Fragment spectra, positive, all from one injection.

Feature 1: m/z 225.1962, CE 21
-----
225.196 [1000] <C13H25N2O+ (precursor)>
102.128 [123] <C6H16N+>
203.085 [103]
100.112 [41] <C6H14N+>
65.084 [24]
-----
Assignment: Ion formula probably C13H25N2O+. (p = 0.72) The spectrum may be mixed. tR 3.3 min.
Structure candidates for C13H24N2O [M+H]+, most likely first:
  Dicyclohexylurea, O=C(NC1CCCCC1)NC1CCCCC1 (0.21)
  none of these (0.79)

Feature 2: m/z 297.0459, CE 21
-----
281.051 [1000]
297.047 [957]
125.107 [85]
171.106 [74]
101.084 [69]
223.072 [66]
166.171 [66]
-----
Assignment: Reads as siloxane background ion. A better scan would help confirm this. (p = 0.93) The spectrum may be mixed. tR 3.3 min.

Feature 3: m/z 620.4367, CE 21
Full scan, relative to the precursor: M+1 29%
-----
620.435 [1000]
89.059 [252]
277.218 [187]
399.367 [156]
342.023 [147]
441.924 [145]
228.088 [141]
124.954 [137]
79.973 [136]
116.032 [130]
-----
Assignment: Ion formula probably C32H62NO10+. A better scan would help confirm this. tR 3.3 min.

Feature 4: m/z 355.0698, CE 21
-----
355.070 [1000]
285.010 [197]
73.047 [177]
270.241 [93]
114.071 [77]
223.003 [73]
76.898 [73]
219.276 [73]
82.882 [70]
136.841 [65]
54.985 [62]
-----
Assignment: Reads as siloxane background ion. A better scan would help confirm this. (p = 0.93). tR 3.4 min.

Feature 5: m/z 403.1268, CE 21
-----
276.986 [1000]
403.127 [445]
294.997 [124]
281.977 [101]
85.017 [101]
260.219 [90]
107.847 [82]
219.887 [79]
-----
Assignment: Tentatively Varespladib, CCc1c(C(=O)C(N)=O)c2c(OCC(=O)O)cccc2n1Cc1ccccc1 (C21H20N2O5, [M+Na]+). (p = 0.53). tR 3.4 min.

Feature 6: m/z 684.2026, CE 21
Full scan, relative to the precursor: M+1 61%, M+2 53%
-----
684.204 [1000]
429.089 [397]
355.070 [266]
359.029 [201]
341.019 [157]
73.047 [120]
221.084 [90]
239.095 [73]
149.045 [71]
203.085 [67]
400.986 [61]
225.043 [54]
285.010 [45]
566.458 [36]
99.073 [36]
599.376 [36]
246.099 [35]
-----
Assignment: Reads as siloxane background ion. (p = 0.95). tR 3.4 min.

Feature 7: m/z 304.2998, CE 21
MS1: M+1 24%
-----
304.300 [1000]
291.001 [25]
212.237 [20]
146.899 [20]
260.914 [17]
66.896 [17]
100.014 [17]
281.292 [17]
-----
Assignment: Ion formula probably C21H38N+. tR 3.4 min.

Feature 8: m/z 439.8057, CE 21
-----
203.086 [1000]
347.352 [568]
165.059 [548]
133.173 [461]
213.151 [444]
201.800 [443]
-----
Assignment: Reads as inorganic or metal-containing ion. A better scan would help confirm this. (p = 0.78). tR 3.4 min.

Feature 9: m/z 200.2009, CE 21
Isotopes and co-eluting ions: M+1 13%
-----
200.201 [1000] <C12H26NO+ (precursor)>
140.144 [139] <C9H18N+>
88.076 [14] <C4H10NO+>
102.034 [13]
184.146 [12]
-----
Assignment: Likely formula C12H25NO ([M+H]+, ion C12H26NO+). (p = 0.79). tR 3.4 min.

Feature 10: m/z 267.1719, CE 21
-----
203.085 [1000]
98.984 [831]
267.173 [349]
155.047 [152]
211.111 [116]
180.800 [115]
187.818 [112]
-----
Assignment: Composition C12H28O4P+; not identified further. A better scan would help confirm this. tR 3.4 min.

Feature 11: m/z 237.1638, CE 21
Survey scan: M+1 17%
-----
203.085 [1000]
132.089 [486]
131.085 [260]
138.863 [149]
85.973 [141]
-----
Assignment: Composition C18H21+; not identified further. A better scan would help confirm this. Some main peaks are unassigned, so the spectrum may be mixed. tR 3.4 min.

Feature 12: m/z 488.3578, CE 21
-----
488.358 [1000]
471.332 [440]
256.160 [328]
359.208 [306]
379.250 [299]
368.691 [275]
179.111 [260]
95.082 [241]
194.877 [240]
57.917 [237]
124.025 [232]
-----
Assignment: Ion formula probably C26H50NO7+. A better scan would help confirm this. tR 3.4 min.

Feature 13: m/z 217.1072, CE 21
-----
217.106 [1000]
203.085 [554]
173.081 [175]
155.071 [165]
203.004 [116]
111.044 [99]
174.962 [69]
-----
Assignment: Ion formula probably C10H17O5+. The call may need more than this one scan. tR 3.4 min.

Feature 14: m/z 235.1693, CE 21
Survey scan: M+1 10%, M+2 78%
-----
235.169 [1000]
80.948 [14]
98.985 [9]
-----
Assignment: Ion formula probably C15H23O2+. A better scan would help confirm this. tR 3.4 min.

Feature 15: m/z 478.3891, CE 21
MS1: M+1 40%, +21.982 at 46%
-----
88.112 [1000] <C5H14N+>
341.410 [293]
142.842 [264]
203.071 [261] <C12H11O3+>
164.070 [249] <C9H10NO2+>
111.954 [225]
-----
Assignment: Ion formula probably C29H52NO4+. (p = 0.74). tR 3.4 min.

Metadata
Sample origin: Homo sapiens; human cytomegalovirus
MS platform: Thermo Orbitrap Exploris 240
Run details: time: 72 hours post infection; dose: 100 ug/mL; strain: primary human foreskin fibroblasts (HFF); method: positive mode, reversed phase C18; treatment: HCMV infection with phosphonoacetic acid; material: cultured primary fibroblast cells
Dataset: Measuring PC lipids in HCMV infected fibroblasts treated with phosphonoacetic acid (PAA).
